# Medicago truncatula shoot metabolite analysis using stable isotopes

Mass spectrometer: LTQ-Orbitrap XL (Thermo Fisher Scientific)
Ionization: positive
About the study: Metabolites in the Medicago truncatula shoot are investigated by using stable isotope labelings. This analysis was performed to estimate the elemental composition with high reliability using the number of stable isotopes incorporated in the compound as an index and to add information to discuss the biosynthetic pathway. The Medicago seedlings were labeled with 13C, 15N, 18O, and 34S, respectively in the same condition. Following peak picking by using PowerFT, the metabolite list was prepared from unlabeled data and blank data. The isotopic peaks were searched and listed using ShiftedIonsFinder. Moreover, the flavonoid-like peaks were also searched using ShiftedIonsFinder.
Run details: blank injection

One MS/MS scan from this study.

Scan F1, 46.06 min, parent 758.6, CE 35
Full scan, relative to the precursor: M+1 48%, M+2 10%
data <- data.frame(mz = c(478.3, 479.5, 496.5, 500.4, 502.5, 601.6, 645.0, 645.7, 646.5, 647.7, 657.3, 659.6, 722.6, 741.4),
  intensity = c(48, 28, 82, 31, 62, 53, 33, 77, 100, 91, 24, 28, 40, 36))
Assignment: Best ion formula, uncertain: C42H81NO8P+. The call may need more than this one scan.
